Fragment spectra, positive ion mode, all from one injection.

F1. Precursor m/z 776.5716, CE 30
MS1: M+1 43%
59.0498 -> I=13 C3H7O+ / 87.0442 -> I=17 C4H7O2+ / 89.0601 -> I=70 C4H9O2+ / 133.0859 -> I=39 C6H13O3+ / 204.0705 -> I=9 / 211.0359 -> I=14 / 211.0469 -> I=100 C9H9NO5+• / 211.0578 -> I=16 / 373.3369 -> I=10 / 509.8163 -> I=9
Annotation?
Ion formula probably C38H82NO14+. The call may need more than this one scan. Confidence 0.73. RT 1.3 min.

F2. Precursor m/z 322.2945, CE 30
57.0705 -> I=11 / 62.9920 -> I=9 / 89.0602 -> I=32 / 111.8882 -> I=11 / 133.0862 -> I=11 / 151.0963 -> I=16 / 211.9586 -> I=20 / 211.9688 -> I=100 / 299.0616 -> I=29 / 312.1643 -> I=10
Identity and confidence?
Ion formula probably C17H40NO4+. The call may need more than this one scan. Much of the strong signal is not assigned to this ion. The spectrum may be mixed. RT 1.3 min.

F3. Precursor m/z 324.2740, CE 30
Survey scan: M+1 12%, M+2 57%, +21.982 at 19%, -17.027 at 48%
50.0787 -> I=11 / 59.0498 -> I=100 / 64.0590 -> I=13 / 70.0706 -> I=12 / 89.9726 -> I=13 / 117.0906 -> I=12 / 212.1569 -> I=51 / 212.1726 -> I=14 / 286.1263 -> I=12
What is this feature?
Ion formula probably C16H38NO5+. Another ion of the same compound would help confirm this. Much of the strong signal is not assigned to this ion. RT 1.3 min.

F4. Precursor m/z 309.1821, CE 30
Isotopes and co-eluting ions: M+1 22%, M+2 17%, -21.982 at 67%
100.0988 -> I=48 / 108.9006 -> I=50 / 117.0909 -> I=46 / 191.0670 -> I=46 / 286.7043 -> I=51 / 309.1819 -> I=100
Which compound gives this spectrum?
Ion formula probably C16H30KO3+. Another ion of the same compound would help confirm this. Much of the strong signal is not assigned to this ion. RT 1.4 min.

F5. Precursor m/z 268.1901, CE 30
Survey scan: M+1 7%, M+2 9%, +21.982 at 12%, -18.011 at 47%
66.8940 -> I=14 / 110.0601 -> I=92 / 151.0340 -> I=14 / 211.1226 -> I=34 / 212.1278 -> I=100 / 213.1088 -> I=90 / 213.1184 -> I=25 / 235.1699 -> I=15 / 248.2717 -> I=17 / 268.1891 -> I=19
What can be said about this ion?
Ion formula probably C15H26NO3+. RT 1.3 min.

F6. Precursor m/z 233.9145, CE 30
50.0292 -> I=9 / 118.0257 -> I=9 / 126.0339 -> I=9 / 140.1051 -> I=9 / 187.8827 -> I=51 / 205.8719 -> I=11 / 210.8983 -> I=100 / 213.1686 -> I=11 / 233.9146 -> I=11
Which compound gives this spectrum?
Reads as inorganic or metal-containing ion. A better scan would help confirm this. Confidence 0.78. RT 1.3 min.

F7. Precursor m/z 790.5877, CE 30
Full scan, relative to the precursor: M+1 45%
59.0497 -> I=100 C3H7O+ / 87.0444 -> I=15 C4H7O2+ / 89.0601 -> I=84 C4H9O2+ / 117.0911 -> I=27 C6H13O2+ / 133.0857 -> I=35 C6H13O3+ / 210.1877 -> I=12 / 210.1959 -> I=51 / 210.2090 -> I=48 / 344.7085 -> I=7 / 552.3796 -> I=7
Identity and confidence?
Ion formula probably C39H84NO14+. The call may need more than this one scan. Confidence 0.76. RT 1.4 min.
Candidates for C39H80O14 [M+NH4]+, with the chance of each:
- 0.19 CCCCCCCCCCCCCOCCOCCOCCOCCOCCOCCOCCOCCOCCOCCOCCOCCOCCO
- 0.03 CC(C)CCCCCCCCCCOCCOCCOCCOCCOCCOCCOCCOCCOCCOCCOCCOCCOCCO
- 0.78 other

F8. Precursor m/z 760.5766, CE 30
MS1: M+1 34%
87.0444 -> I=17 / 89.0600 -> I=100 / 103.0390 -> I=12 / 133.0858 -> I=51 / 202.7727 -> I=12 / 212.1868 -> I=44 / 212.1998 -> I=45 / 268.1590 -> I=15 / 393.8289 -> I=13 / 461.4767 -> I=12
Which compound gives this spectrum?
By mass alone: 133.0858 C6H13O3+, 103.0390 C4H7O3+, 89.0600 C4H9O2+, 87.0444 C4H7O2+. Often a marker: 133.0858 (polyethylene glycol unit), 89.0600 (polyethylene glycol unit); isomers are possible. No confident formula. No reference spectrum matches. RT 1.3 min.

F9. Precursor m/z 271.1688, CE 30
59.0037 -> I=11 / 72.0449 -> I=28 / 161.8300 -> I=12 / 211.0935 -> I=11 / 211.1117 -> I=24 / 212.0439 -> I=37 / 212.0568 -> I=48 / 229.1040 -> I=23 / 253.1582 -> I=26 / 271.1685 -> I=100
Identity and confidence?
Neutral losses: H2O to 253.1582. No confident formula. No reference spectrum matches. The spectrum may be mixed. RT 1.3 min.

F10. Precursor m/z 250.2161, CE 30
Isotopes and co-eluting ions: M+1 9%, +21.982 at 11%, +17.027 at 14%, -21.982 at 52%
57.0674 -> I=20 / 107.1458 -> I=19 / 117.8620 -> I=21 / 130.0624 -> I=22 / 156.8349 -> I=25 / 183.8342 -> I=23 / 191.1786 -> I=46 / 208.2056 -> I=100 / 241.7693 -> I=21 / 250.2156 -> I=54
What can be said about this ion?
Ion formula probably C16H28NO+. RT 1.3 min.

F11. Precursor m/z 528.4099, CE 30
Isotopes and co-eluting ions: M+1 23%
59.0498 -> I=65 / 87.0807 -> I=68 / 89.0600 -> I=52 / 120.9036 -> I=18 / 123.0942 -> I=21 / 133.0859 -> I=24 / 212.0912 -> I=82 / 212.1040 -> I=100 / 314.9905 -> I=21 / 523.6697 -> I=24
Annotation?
By mass alone: 133.0859 C6H13O3+, 89.0600 C4H9O2+, 87.0807 C5H11O+. Often a marker: 133.0859 (polyethylene glycol unit), 89.0600 (polyethylene glycol unit); isomers are possible. No confident formula. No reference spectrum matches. RT 1.3 min.

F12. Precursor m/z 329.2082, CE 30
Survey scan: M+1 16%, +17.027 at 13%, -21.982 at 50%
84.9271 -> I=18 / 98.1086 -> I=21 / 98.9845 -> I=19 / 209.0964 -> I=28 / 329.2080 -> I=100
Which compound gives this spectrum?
Ion formula probably C19H30NaO3+. Another ion of the same compound would help confirm this. RT 1.3 min.

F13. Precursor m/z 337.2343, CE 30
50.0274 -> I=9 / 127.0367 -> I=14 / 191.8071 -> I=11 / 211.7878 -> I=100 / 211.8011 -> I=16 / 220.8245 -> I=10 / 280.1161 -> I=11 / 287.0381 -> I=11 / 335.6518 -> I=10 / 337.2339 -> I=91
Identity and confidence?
Ion formula probably C18H34NaO4+. The spectrum may be mixed. RT 1.3 min.

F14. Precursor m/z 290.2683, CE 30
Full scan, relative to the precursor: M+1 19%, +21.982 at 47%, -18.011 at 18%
55.0243 -> I=6 / 74.0606 -> I=11 C3H8NO+ / 100.0338 -> I=8 / 108.9823 -> I=6 / 122.0810 -> I=12 C4H12NO3+ / 135.1024 -> I=7 C6H15O3+ / 206.9652 -> I=9 / 242.2474 -> I=36 C15H32NO+ (loss of CH4O2) / 290.2682 -> I=100 C16H36NO3+ precursor
What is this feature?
Ion formula probably C16H36NO3+. The call may need more than this one scan. Confidence 0.83. RT 1.2 min.
Candidates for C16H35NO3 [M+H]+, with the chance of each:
- 0.39 N,N-bis(2-hydroxyethyl)dodecan-1-amine oxide, CCCCCCCCCCCC[N+]([O-])(CCO)CCO
- 0.61 other

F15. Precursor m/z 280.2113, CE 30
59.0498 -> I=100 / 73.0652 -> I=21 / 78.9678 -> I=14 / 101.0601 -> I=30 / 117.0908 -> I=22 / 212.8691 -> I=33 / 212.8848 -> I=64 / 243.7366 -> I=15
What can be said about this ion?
By mass alone: 117.0908 C6H13O2+, 73.0652 C4H9O+. No confident formula. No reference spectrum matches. The spectrum may be mixed. RT 1.2 min.

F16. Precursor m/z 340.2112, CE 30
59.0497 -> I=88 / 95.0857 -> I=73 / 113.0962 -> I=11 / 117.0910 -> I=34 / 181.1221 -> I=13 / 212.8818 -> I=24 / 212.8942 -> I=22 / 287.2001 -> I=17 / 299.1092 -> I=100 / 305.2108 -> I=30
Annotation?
By mass alone: 117.0910 C6H13O2+, 113.0962 C7H13O+, 95.0857 C7H11+, 59.0497 C3H7O+. No confident formula. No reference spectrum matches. The spectrum may be mixed. RT 1.2 min.

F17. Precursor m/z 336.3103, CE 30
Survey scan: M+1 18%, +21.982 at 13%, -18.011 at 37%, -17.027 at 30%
72.0130 -> I=37 / 85.1015 -> I=50 C6H13+ / 89.0601 -> I=97 / 115.0730 -> I=45 / 151.0965 -> I=100 C6H15O4+ / 155.0820 -> I=41 / 161.8152 -> I=46 / 173.9358 -> I=42
What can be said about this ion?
Tentatively Triethylene Glycol Monododecyl Ether, CCCCCCCCCCCCOCCOCCOCCO or a related isomer (C18H38O4, [M+NH4]+). The call may need more than this one scan. Confidence 0.52. RT 1.3 min.
Candidates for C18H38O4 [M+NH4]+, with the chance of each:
- 0.52 Triethylene Glycol Monododecyl Ether, CCCCCCCCCCCCOCCOCCOCCO
- 0.48 other

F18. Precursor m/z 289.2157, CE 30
55.0549 -> I=12 C4H7+ / 68.0608 -> I=5 / 73.0653 -> I=100 C4H9O+ / 85.0653 -> I=20 C5H9O+ / 90.9771 -> I=20 / 98.8819 -> I=6 / 109.1012 -> I=6 C8H13+ / 211.0894 -> I=62 / 271.2048 -> I=8 / 284.7816 -> I=6
Identity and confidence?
Ion formula probably C19H29O2+. Confidence 0.89. The spectrum may be mixed. RT 1.3 min.

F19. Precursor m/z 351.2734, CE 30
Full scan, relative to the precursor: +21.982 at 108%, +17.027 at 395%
59.0498 -> I=100 C3H7O+ / 59.8987 -> I=5 / 89.9771 -> I=6 / 95.9783 -> I=5 / 101.0598 -> I=6 C5H9O2+ / 101.0963 -> I=6 C6H13O+ / 117.0909 -> I=10 C6H13O2+ / 188.1208 -> I=6 / 211.9381 -> I=17 / 211.9511 -> I=34
Which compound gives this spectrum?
Ion formula probably C18H39O6+. Confidence 0.71. RT 1.2 min.
Candidates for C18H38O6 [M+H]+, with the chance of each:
- 0.17 CC(C)OC(C)COC(C)COC(C)COC(C)COC(C)CO
- 0.17 CCCOCC(C)OCC(C)OCC(C)OCC(C)OCC(C)O
- 0.09 CCCOC(C)COC(C)COC(C)COC(C)COC(C)CO
- 0.57 other

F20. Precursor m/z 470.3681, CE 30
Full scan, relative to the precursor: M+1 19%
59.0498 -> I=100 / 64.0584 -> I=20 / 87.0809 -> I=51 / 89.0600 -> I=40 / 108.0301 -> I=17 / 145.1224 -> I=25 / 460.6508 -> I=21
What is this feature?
By mass alone: 145.1224 C8H17O2+, 89.0600 C4H9O2+, 87.0809 C5H11O+. Often a marker: 89.0600 (polyethylene glycol unit); isomers are possible. No confident formula. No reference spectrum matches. RT 1.3 min.

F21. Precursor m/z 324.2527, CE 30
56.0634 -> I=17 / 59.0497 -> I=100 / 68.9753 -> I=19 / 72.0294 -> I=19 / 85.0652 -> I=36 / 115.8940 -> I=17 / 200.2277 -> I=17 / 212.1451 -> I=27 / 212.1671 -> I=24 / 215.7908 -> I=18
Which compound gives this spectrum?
Ion formula probably C19H34NO3+. The spectrum may be mixed. RT 1.3 min.

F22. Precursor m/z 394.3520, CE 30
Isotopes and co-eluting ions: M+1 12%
88.8789 -> I=17 / 89.0602 -> I=100 / 93.0248 -> I=15 / 133.0857 -> I=70 / 195.1225 -> I=54 C8H19O5+ / 248.0927 -> I=16 / 255.9417 -> I=15 / 281.1661 -> I=16 / 377.2612 -> I=90
Annotation?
Ion formula probably C21H48NO5+. Confidence 0.52. RT 1.2 min.
Candidates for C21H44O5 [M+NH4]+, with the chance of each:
- 0.23 2-[2-[2-(2-tridecoxyethoxy)ethoxy]ethoxy]ethanol, CCCCCCCCCCCCCOCCOCCOCCOCCO
- 0.77 other

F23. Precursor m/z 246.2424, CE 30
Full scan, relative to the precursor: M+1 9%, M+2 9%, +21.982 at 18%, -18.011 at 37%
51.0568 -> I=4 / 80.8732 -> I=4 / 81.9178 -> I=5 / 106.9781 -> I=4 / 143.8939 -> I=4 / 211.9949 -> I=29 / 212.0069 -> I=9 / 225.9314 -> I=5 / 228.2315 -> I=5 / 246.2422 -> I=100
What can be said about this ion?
Ion formula probably C14H32NO2+. RT 1.3 min.

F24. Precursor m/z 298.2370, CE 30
83.0858 -> I=60 C6H11+ / 109.1013 -> I=52 C8H13+ / 116.1275 -> I=47 / 245.1896 -> I=54 C17H25O+ (loss of 2 H2O + NH3) / 263.2001 -> I=100 C17H27O2+ (loss of H2O + NH3) / 281.0556 -> I=42
Which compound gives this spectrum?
Ion formula probably C17H32NO3+. Confidence 0.80. The spectrum may be mixed. RT 1.3 min.

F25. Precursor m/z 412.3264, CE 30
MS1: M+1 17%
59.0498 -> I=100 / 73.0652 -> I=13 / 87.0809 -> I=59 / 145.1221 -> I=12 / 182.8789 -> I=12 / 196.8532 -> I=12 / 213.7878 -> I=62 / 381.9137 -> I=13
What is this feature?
By mass alone: 145.1221 C8H17O2+, 87.0809 C5H11O+, 73.0652 C4H9O+. No confident formula. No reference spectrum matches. RT 1.2 min.

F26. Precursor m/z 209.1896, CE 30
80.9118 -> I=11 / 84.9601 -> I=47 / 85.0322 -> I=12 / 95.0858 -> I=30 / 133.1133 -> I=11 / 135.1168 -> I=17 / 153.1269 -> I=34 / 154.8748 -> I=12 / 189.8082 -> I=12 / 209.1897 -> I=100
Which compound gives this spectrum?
Ion formula probably C14H25O+. The call may need more than this one scan. The spectrum may be mixed. RT 1.3 min.

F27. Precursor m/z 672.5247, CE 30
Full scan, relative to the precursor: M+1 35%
59.0498 -> I=28 C3H7O+ / 87.0444 -> I=8 C4H7O2+ / 89.0600 -> I=100 C4H9O2+ / 117.0909 -> I=7 C6H13O2+ / 131.0699 -> I=7 C6H11O3+ / 133.0857 -> I=45 C6H13O3+ / 238.8083 -> I=8 / 351.6595 -> I=7 / 448.9722 -> I=8 / 510.5090 -> I=7
What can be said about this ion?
Ion C34H74NO11+, likely [M+NH4]+ of C34H70O11; structure open. Confidence 0.74. RT 1.2 min.
Candidates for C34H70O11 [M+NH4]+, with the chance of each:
- 0.37 CCCCCCCCCCCCCCOCCOCCOCCOCCOCCOCCOCCOCCOCCOCCO
- 0.63 other

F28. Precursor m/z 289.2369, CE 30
55.0549 -> I=11 C4H7+ / 73.0653 -> I=100 C4H9O+ / 80.0386 -> I=5 / 85.0652 -> I=17 C5H9O+ / 90.9770 -> I=17 / 211.7801 -> I=10 / 211.7918 -> I=48 / 248.9436 -> I=6
What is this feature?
Ion formula probably C16H33O4+. Confidence 0.89. The spectrum may be mixed. RT 1.4 min.
Candidates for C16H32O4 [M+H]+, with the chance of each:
- 0.11 3-methyl-1-[4-(4-propan-2-yloxybutoxy)butoxy]butan-2-one, CC(C)OCCCCOCCCCOCC(=O)C(C)C
- 0.10 CC(C)CCOC(C)C(C)OCCOCC(=O)C(C)C
- 0.05 4-[4-[4-(2-methylprop-2-enoxy)butoxy]butoxy]butan-1-ol, C=C(C)COCCCCOCCCCOCCCCO
- 0.74 other

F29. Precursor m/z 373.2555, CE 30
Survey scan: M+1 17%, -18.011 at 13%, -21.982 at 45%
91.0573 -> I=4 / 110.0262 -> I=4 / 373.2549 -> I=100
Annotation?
Ion formula probably C18H38NaO6+. Another ion of the same compound would help confirm this. RT 1.2 min.

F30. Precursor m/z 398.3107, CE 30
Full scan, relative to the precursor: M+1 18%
57.0341 -> I=12 C3H5O+ / 59.0498 -> I=100 C3H7O+ / 73.0653 -> I=17 C4H9O+ / 99.0806 -> I=4 / 101.0963 -> I=4 / 117.0910 -> I=36 C6H13O2+ / 175.1326 -> I=6 C9H19O3+ / 214.2502 -> I=3 / 250.1562 -> I=3 / 286.8298 -> I=3
Identity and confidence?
Tentatively COC(C)COC(C)COC(C)COC(C)COC(C)COC(C)CO or a related isomer (C19H40O7, [M+NH4]+). Confidence 0.50. RT 1.2 min.
Candidates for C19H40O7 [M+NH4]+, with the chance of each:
- 0.06 COC(C)COC(C)COC(C)COC(C)COC(C)COC(C)CO
- 0.04 COCC(C)OCC(C)OCC(C)OCC(C)OCC(C)OCC(C)O
- 0.90 other

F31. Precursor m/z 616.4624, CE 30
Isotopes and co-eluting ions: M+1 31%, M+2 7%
57.0341 -> I=8 C3H5O+ / 59.0497 -> I=100 C3H7O+ / 89.0601 -> I=5 C4H9O2+ / 101.0962 -> I=3 / 115.0757 -> I=5 C6H11O2+ / 117.0910 -> I=32 C6H13O2+ / 122.9585 -> I=3 / 135.0470 -> I=3 / 175.1333 -> I=6 C9H19O3+ / 486.9478 -> I=4
What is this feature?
[M+NH4]+ of C30H62O11, probably PPG (10), CC(O)COC(C)COC(C)COC(C)COC(C)COC(C)COC(C)COC(C)COC(C)COC(C)CO. Confidence 0.80. RT 1.2 min.
Candidates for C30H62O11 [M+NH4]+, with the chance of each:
- 0.80 PPG (10), CC(O)COC(C)COC(C)COC(C)COC(C)COC(C)COC(C)COC(C)COC(C)COC(C)CO
- 0.06 CC(O)COC(C)COC(C)COC(C)COC(C)COCC(C)OCC(C)OCC(C)OCC(C)OCC(C)O
- 0.14 other

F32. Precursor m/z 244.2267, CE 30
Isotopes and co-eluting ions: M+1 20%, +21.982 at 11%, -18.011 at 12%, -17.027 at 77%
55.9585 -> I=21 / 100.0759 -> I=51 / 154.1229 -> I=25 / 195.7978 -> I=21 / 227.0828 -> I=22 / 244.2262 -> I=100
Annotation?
The ion is C14H30NO2+. RT 1.3 min.

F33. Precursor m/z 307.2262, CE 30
55.0549 -> I=18 C4H7+ / 59.0497 -> I=41 C3H7O+ / 73.0653 -> I=100 C4H9O+ / 74.0686 -> I=32 / 93.9639 -> I=12 / 95.0856 -> I=14 C7H11+ / 146.1248 -> I=12 / 213.2716 -> I=11 / 281.3538 -> I=11
What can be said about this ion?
Ion formula probably C19H31O3+. Confidence 0.85. The spectrum may be mixed. RT 1.3 min.

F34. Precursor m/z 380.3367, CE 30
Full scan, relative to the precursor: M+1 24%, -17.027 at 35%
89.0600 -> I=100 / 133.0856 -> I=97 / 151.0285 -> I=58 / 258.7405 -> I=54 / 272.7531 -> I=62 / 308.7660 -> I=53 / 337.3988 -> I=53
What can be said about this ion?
Tentatively 3,6,9,12-Tetraoxatetracosan-1-ol, CCCCCCCCCCCCOCCOCCOCCOCCO or a related isomer (C20H42O5, [M+NH4]+). Much of the strong signal is not assigned to this ion. RT 1.3 min.

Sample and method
Mass spectrometer: Thermo Q Exactive HF-X Orbitrap
Run type: pooled QC
Method: reversed phase C30, polarity switching
Sample metadata: sample source: Plasma VLDL Fraction; material: Blood (plasma); sec fraction: QC Pool; chromatography: Reversed phase; Thermo Accucore C30 (150 x 2.1 mm, 2.6 µm)
Title: Lipidomics characterization from plasma VLDL fractions isolated from human PNPLA3 wild type and human PNPLA3(I148M) knock in mice.
